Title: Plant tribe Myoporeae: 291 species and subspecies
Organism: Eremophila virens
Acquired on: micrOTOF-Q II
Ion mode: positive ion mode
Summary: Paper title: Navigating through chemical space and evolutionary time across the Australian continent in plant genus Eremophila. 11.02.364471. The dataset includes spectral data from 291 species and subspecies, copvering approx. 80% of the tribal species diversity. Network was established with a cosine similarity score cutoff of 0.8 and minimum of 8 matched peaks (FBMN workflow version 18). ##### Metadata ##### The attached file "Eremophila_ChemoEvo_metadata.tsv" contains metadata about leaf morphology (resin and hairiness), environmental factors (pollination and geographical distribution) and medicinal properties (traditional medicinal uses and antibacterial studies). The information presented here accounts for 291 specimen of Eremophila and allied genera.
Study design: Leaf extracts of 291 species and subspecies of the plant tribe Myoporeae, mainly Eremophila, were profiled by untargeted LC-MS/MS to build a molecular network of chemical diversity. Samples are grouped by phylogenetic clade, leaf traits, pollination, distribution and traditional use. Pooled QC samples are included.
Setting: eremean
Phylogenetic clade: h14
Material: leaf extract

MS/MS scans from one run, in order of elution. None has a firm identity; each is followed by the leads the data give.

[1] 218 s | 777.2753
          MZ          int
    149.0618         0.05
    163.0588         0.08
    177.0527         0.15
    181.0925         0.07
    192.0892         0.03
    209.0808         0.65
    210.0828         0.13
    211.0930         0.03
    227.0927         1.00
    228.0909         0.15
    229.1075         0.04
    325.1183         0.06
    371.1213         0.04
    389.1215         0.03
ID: Best ion formula, uncertain: C34H49O20+. This scan alone may not settle the call. (p = 0.56).
Fragment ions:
371.1213 C13H23O12+
325.1183 C23H17O2+
227.0927 C11H15O5+
209.0808 C11H13O4+
177.0527 C10H9O3+
163.0588 C6H11O5+
Chance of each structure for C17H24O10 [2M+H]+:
Verbenalin, COC(=O)C1=COC(OC2OC(CO)C(O)C(O)C2O)C2C(C)CC(=O)C12: 8%
COC(=O)C1=COC(OC2OC(CO)C(O)C(O)C2O)C2=C(CO)CCC12: 7%
something else: 85%

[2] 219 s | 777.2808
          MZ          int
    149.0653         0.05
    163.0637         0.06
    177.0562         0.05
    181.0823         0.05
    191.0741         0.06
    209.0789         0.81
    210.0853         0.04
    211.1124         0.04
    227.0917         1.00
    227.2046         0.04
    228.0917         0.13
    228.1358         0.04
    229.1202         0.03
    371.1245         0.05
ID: Best ion formula, uncertain: C34H49O20+. This scan alone may not settle the call. (p = 0.72).
Fragment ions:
371.1245 C24H19O4+
227.0917 C11H15O5+
209.0789 C11H13O4+
177.0562 C10H9O3+
Chance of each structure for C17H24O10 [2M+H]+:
Verbenalin, COC(=O)C1=COC(OC2OC(CO)C(O)C(O)C2O)C2C(C)CC(=O)C12: 9%
COC(=O)C1=COC(OC2OC(CO)C(O)C(O)C2O)C2=C(CO)CCC12: 8%
COC(=O)C1=COC(OC2OC(CO)C(O)C(O)C2O)C2=C(C)C(O)CC12: 3%
something else: 80%

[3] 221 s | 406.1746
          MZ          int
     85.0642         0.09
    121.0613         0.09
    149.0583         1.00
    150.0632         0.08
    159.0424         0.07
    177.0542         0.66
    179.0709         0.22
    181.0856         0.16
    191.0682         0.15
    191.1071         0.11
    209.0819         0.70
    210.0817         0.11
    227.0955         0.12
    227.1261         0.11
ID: Tentatively Geniposide, COC(=O)C1=COC(OC2OC(CO)C(O)C(O)C2O)C2C(CO)=CCC12 or a related isomer (C17H24O10, [M+NH4]+). Likely class: Prenol lipids. (p = 0.52).
Fragment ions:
227.1261 C12H19O4+
209.0819 C11H13O4+
191.1071 C12H15O2+
191.0682 C11H11O3+
181.0856 C10H13O3+
179.0709 C10H11O3+
177.0542 C10H9O3+
159.0424 C10H7O2+
149.0583 C9H9O2+
85.0642 C5H9O+
Chance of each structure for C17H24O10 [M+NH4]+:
Geniposide, COC(=O)C1=COC(OC2OC(CO)C(O)C(O)C2O)C2C(CO)=CCC12: 52%
7,8-Dehydropenstemonoside, COC(=O)C1=COC(OC2OC(CO)C(O)C(O)C2O)C2C(C)=CC(O)C12: 6%
something else: 42%

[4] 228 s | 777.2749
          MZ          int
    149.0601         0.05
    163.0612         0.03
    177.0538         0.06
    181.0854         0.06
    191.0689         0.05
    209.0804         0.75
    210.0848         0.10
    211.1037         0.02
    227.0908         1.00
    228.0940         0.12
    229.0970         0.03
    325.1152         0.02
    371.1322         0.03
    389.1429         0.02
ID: Best ion formula, uncertain: C34H49O20+. This scan alone may not settle the call. (p = 0.82).
Fragment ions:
227.0908 C11H15O5+
209.0804 C11H13O4+
191.0689 C11H11O3+
181.0854 C10H13O3+
177.0538 C10H9O3+
149.0601 C9H9O2+
Chance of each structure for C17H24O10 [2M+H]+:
Verbenalin, COC(=O)C1=COC(OC2OC(CO)C(O)C(O)C2O)C2C(C)CC(=O)C12: 10%
COC(=O)C1=COC(OC2OC(CO)C(O)C(O)C2O)C2=C(CO)CCC12: 9%
COC(=O)C1=COC(OC2OC(CO)C(O)C(O)C2O)C2=C(C)C(O)CC12: 3%
something else: 78%

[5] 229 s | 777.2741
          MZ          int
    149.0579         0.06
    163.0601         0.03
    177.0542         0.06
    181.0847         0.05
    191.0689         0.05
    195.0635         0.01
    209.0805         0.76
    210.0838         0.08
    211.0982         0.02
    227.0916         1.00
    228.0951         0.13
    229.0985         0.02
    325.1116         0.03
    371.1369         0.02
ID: Best ion formula, uncertain: C34H49O20+. This scan alone may not settle the call. (p = 0.83).
Fragment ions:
227.0916 C11H15O5+
209.0805 C11H13O4+
191.0689 C11H11O3+
181.0847 C10H13O3+
177.0542 C10H9O3+
149.0579 C9H9O2+
Chance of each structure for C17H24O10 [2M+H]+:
Verbenalin, COC(=O)C1=COC(OC2OC(CO)C(O)C(O)C2O)C2C(C)CC(=O)C12: 10%
COC(=O)C1=COC(OC2OC(CO)C(O)C(O)C2O)C2=C(CO)CCC12: 9%
COC(=O)C1=COC(OC2OC(CO)C(O)C(O)C2O)C2=C(C)C(O)CC12: 3%
something else: 78%

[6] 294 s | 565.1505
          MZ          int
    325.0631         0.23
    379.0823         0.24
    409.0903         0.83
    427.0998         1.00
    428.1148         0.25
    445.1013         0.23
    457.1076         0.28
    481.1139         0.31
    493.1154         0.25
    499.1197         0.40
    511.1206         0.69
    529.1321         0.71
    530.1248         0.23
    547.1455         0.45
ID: Ion C26H29O14+, likely [M+H]+ of C26H28O14; structure open. This scan alone may not settle the call. (p = 0.86).
Fragment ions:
547.1455 C26H27O13+ (loss of H2O)
529.1321 C26H25O12+ (loss of 2 H2O)
511.1206 C26H23O11+ (loss of 3 H2O)
499.1197 C25H23O11+ (loss of CH6O3)
493.1154 C26H21O10+ (loss of H8O4)
481.1139 C25H21O10+ (loss of CH8O4)
457.1076 C23H21O10+
445.1013 C18H21O13+
427.0998 C22H19O9+
379.0823 C14H19O12+
325.0631 C7H17O14+

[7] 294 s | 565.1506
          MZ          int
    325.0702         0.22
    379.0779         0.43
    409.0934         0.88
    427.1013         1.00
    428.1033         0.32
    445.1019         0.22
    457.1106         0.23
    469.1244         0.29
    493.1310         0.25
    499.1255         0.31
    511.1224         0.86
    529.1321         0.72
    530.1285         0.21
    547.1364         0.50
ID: Likely Isoschaftoside, O=c1cc(-c2ccc(O)cc2)oc2c(C3OC(CO)C(O)C(O)C3O)c(O)c(C3OCC(O)C(O)C3O)c(O)c12 or a close isomer (C26H28O14, [M+H]+). Likely class: Flavonoids. (p = 0.89).
Fragment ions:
529.1321 C26H25O12+ (loss of 2 H2O)
511.1224 C26H23O11+ (loss of 3 H2O)
499.1255 C25H23O11+ (loss of CH6O3)
493.1310 C23H25O12+ (loss of C3H4O2)
457.1106 C23H21O10+
445.1019 C18H21O13+
427.1013 C22H19O9+
409.0934 C15H21O13+
325.0702 C18H13O6+
Chance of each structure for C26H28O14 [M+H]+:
Isoschaftoside, O=c1cc(-c2ccc(O)cc2)oc2c(C3OC(CO)C(O)C(O)C3O)c(O)c(C3OCC(O)C(O)C3O)c(O)c12: 26%
Schaftoside, O=c1cc(-c2ccc(O)cc2)oc2c(C3OCC(O)C(O)C3O)c(O)c(C3OC(CO)C(O)C(O)C3O)c(O)c12: 25%
something else: 49%

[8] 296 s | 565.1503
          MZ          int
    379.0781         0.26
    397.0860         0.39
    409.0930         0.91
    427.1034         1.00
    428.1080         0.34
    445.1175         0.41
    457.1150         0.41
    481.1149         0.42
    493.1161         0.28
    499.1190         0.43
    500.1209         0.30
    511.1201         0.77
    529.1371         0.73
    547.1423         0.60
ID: Ion C26H29O14+, likely [M+H]+ of C26H28O14; structure open. This scan alone may not settle the call. (p = 0.90).
Fragment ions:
547.1423 C26H27O13+ (loss of H2O)
529.1371 C26H25O12+ (loss of 2 H2O)
511.1201 C26H23O11+ (loss of 3 H2O)
499.1190 C25H23O11+ (loss of CH6O3)
493.1161 C26H21O10+ (loss of H8O4)
481.1149 C25H21O10+ (loss of CH8O4)
457.1150 C23H21O10+
445.1175 C22H21O10+
409.0930 C15H21O13+
